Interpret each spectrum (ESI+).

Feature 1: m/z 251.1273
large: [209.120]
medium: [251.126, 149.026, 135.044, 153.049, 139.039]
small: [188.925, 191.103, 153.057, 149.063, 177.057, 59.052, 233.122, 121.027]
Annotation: Ion formula probably C14H19O4+. A better scan would help confirm this. Much of the strong signal is not assigned to this ion. Eluted at 26 s.

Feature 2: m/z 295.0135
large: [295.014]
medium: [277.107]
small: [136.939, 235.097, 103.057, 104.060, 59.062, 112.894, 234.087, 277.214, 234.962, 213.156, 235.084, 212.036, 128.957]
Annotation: Likely inorganic or metal-containing ion. A better scan would help confirm this. Estimated probability 0.78. Eluted at 27 s.

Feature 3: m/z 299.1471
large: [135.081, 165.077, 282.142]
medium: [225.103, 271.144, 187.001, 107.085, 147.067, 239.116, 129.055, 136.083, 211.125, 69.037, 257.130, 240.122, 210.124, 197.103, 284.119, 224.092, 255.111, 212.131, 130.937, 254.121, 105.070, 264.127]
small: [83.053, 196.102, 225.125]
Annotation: By mass alone: 135.081 C9H11O+, 129.055 C6H9O3+, 107.085 C8H11+, 105.070 C8H9+. Eluted at 27 s.

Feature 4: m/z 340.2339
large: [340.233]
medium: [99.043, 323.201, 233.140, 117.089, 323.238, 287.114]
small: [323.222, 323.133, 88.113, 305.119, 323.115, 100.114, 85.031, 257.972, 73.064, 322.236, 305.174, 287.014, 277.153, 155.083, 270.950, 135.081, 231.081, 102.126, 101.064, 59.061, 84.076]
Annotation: Ion formula probably C15H34NO7+. A better scan would help confirm this. Eluted at 29 s.

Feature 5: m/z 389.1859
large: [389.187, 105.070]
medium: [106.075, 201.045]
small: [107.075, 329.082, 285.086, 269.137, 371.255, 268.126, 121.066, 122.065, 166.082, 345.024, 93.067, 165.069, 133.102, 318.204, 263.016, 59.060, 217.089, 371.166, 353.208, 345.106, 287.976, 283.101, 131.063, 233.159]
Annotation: By mass alone: 133.102 C10H13+, 121.066 C8H9O+, 105.070 C8H9+. Eluted at 29 s.

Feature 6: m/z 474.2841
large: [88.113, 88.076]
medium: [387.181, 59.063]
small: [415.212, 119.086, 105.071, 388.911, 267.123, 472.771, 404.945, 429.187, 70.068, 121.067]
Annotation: By mass alone: 119.086 C9H11+, 88.113 C5H14N+, 88.076 C4H10NO+. Formula candidates: C27H40NO6+, score 0.48. Eluted at 30 s.

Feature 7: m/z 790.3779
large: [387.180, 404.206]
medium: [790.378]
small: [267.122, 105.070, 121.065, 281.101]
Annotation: Ion formula probably C44H56NO12+. Another ion of the same compound would help confirm this. Estimated probability 0.68. Eluted at 30 s.
Peaks: 105.070 C8H9+ | 267.122 C14H19O5+ | 387.180 C22H27O6+ | 404.206 C22H30NO6+ | 790.378 C44H56NO12+ precursor

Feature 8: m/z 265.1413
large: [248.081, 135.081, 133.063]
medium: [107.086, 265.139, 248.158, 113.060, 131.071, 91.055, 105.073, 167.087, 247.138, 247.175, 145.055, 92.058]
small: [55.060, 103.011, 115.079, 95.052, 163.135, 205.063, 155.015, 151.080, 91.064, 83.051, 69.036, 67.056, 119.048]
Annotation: By mass alone: 131.071 C6H11O3+, 113.060 C6H9O2+, 107.086 C8H11+. Eluted at 31 s.

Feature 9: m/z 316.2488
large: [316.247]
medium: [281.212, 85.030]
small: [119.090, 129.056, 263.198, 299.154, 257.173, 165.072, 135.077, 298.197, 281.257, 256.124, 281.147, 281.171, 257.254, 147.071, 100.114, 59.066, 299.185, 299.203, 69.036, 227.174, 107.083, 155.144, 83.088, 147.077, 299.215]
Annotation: Ion formula probably C17H34NO4+. Eluted at 31 s.

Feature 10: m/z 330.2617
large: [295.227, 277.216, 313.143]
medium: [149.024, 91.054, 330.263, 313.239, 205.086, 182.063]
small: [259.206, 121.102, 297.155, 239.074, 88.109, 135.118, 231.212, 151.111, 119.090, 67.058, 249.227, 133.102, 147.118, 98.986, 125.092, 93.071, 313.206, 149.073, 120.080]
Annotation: By mass alone: 121.102 C9H13+, 91.054 C7H7+. Eluted at 31 s.

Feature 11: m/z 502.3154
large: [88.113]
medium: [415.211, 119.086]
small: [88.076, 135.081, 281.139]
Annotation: Formula candidates: C29H44NO6+, score 0.70. Assuming C29H44NO6+: peaks explained: 415.211 C24H31O6+, 119.086 C9H11+. Eluted at 32 s.

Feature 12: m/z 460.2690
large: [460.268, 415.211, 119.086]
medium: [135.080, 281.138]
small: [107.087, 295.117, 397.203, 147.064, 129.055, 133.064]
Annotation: Ion formula probably C26H38NO6+. Estimated probability 0.59. Eluted at 34 s.
Peaks: 119.086 C9H11+ | 135.080 C9H11O+ | 281.138 C15H21O5+ | 415.211 C24H31O6+ | 460.268 C26H38NO6+ precursor

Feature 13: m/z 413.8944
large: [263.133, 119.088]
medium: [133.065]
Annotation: Likely inorganic or metal-containing ion. A better scan would help confirm this. Estimated probability 0.78. Eluted at 36 s.

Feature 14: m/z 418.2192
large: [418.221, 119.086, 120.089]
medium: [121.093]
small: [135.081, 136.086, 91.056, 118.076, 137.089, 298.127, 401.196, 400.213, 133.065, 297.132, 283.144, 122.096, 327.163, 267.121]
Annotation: By mass alone: 135.081 C9H11O+, 119.086 C9H11+. Eluted at 37 s.

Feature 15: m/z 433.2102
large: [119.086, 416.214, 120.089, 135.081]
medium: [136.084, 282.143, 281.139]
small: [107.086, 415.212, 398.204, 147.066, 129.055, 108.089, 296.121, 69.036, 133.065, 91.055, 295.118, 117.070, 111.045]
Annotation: By mass alone: 135.081 C9H11O+, 119.086 C9H11+, 107.086 C8H11+. Eluted at 39 s.

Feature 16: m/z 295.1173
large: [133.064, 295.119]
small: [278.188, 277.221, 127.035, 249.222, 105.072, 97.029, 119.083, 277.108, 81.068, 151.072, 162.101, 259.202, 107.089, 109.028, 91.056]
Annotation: Ion formula probably C15H19O6+. A better scan would help confirm this. Estimated probability 0.76. Eluted at 41 s.
Peaks: 97.029 C5H5O2+ | 133.064 C9H9O+ | 295.119 C15H19O6+ precursor

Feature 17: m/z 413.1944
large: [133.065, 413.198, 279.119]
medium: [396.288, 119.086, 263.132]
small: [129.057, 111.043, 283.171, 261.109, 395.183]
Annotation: Ion C24H29O6+, likely [M+H]+ of C24H28O6; structure open. Estimated probability 0.87. Eluted at 42 s.
Peaks: 119.086 C9H11+ | 133.065 C9H9O+ | 279.119 C22H15+ | 283.171 C19H23O2+ | 413.198 C24H29O6+ precursor

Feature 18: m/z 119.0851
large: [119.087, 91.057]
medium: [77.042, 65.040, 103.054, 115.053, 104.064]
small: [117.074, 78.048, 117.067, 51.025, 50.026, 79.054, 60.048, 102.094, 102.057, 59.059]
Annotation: By mass alone: 103.054 C8H7+, 79.054 C6H7+. Eluted at 46 s.

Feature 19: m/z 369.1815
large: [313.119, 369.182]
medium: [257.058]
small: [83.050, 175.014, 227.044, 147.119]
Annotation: Ion formula probably C21H25N2O4+. Estimated probability 0.73. Eluted at 47 s.
Peaks: 83.050 C5H7O+ | 313.119 C17H17N2O4+ | 369.182 C21H25N2O4+ precursor

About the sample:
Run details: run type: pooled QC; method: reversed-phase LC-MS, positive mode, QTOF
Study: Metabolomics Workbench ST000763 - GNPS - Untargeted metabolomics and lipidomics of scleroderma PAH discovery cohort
